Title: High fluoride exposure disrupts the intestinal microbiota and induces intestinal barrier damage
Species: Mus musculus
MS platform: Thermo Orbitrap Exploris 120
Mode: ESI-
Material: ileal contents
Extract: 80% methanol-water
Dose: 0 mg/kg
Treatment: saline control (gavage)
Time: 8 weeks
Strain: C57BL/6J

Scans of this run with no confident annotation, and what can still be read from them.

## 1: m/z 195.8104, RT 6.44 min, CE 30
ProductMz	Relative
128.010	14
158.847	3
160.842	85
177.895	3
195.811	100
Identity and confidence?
Likely inorganic or metal-containing ion. This scan alone may not settle the call.

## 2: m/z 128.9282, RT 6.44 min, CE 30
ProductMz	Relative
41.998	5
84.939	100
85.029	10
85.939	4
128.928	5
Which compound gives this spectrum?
Likely inorganic or metal-containing ion.

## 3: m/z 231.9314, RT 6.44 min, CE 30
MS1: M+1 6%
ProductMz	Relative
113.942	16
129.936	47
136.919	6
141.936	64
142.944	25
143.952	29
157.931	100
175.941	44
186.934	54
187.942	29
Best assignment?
Likely inorganic or metal-containing ion.

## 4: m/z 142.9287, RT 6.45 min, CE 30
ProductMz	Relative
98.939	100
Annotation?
Likely inorganic or metal-containing ion. This scan alone may not settle the call.

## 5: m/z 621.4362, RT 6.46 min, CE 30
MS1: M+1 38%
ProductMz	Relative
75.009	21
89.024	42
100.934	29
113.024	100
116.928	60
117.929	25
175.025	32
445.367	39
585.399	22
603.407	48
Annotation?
Best ion formula, uncertain: C36H61O8-.
Peak assignments: 75.009 = C2H3O3- | 89.024 = C3H5O3- | 113.024 = C5H5O3- | 175.025 = C6H7O6- | 445.367 = C29H49O3- loss of C7H12O5

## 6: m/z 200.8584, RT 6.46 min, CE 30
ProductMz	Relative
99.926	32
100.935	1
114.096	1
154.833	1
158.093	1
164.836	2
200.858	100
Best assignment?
Likely inorganic or metal-containing ion.

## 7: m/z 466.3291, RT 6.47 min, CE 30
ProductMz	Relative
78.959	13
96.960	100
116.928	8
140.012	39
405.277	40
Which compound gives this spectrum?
Best ion formula, uncertain: C23H49NO6P-. The spectrum may be mixed.

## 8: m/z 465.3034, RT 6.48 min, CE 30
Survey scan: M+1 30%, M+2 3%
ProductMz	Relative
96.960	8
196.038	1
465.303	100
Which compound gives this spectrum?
[M-H]- of C27H46O4S; probably cholesterol sulfate, CC(C)CCCC(C)C1CCC2C3CC=C4CC(OS(=O)(=O)O)CCC4(C)C3CCC12C or a near isomer. Likely class: Steroids and steroid derivatives. This scan alone may not settle the call.
Ranked candidates for C27H46O4S [M-H]-: 0.39 cholesterol sulfate, CC(C)CCCC(C)C1CCC2C3CC=C4CC(OS(=O)(=O)O)CCC4(C)C3CCC12C | 0.05 CC(CCC(C)(C)C)C1CCC2C3CC=C4CC(OS(=O)(=O)O)CCC4(C)C3CCC12C | 0.03 CC(C)CCCC(C)C1CC2C3CC=C4CC(OS(=O)(=O)O)CCC4(C)C3CCC2(C)C1 | 0.53 none of these
Peak assignments: 96.960 = HO4S- | 465.303 = precursor

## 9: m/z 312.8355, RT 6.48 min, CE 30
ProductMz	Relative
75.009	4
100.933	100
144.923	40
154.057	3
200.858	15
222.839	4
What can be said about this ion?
Likely inorganic or metal-containing ion.

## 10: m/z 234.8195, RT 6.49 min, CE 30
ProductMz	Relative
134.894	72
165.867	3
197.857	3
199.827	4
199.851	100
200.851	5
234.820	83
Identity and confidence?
Likely inorganic or metal-containing ion.

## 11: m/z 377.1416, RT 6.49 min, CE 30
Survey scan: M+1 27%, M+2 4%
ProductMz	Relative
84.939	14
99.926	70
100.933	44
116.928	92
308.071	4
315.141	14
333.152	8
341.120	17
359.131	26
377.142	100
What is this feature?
Precursor loses H2O to 359.131, 2 H2O to 341.120. No confident formula. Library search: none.

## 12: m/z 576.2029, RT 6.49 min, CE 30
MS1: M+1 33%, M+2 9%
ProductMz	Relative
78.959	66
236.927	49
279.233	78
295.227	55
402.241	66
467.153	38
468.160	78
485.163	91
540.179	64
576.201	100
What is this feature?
Ranked ion formulas (unconfirmed): C25H39NO10PS- (score 0.12, explains 74%). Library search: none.

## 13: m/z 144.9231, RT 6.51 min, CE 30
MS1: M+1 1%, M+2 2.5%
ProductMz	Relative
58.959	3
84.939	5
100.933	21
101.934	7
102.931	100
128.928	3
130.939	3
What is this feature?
Likely inorganic or metal-containing ion.

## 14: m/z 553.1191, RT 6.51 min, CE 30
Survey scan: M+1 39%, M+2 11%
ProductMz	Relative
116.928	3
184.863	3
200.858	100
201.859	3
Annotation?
Likely inorganic or metal-containing ion.

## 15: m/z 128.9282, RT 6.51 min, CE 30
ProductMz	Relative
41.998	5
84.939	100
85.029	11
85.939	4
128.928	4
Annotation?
Likely inorganic or metal-containing ion.

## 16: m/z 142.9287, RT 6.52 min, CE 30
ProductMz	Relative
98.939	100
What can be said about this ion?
Likely inorganic or metal-containing ion. This scan alone may not settle the call.

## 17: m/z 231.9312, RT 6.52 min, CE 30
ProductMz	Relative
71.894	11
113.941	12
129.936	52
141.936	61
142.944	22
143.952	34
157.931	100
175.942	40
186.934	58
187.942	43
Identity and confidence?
Likely inorganic or metal-containing ion.

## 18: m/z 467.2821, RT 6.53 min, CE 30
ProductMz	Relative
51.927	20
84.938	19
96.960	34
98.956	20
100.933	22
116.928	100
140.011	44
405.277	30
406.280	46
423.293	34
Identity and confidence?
Precursor loses CO2 to 423.293. No confident formula. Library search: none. The spectrum may be mixed.

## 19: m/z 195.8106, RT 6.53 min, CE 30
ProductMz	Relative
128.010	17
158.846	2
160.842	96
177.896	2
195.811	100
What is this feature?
Likely inorganic or metal-containing ion. This scan alone may not settle the call.

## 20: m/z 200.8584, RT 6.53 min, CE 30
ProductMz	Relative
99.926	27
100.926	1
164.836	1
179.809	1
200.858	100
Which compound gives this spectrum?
Likely inorganic or metal-containing ion.

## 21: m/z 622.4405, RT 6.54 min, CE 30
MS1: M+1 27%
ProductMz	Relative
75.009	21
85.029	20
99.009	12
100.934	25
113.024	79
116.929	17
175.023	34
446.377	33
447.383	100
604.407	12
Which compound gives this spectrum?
Best ion formula, uncertain: C36H61O8-. What was isolated is the M+1 isotope of that ion.

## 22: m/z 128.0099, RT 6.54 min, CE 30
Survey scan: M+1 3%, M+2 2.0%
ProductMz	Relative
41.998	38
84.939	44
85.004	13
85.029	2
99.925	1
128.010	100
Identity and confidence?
Composition C3H2N3O3-; not identified further.
Peak assignments: 41.998 = CNO- loss of C2H2N2O2 | 85.004 = C2HN2O2- loss of HNCO | 128.010 = precursor

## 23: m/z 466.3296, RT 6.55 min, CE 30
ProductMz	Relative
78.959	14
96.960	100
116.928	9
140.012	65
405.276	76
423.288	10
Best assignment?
Best ion formula, uncertain: C23H49NO6P-. The spectrum may be mixed.
Peak assignments: 78.959 = O3P- | 140.012 = C2H7NO4P- | 405.276 = C21H42O5P- loss of C2H7NO | 423.288 = C21H44O6P- loss of C2H5N

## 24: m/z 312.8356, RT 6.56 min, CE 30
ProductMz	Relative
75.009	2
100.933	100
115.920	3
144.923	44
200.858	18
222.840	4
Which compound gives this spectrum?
Likely inorganic or metal-containing ion.

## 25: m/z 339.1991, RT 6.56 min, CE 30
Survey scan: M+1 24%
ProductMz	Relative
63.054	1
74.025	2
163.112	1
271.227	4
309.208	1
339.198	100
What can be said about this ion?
Best ion formula, uncertain: C19H31O3S-. This scan alone may not settle the call.

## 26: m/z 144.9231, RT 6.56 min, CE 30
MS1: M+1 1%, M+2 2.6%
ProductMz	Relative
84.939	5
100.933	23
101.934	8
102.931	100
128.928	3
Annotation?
Likely inorganic or metal-containing ion.

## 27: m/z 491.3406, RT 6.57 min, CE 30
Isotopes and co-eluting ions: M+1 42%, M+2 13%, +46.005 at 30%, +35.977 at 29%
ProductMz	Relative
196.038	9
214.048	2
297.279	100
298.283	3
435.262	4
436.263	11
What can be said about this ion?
Ranked ion formulas (unconfirmed): C26H51O6S- (score 0.14, explains 66%). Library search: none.

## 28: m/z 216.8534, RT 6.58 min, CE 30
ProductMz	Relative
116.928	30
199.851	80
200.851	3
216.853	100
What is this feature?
Likely inorganic or metal-containing ion.

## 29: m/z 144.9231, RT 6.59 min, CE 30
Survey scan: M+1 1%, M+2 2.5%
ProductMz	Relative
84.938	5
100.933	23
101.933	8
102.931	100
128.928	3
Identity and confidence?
Likely inorganic or metal-containing ion.

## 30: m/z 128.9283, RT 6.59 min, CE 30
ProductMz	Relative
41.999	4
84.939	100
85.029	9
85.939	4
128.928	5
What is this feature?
Likely inorganic or metal-containing ion.
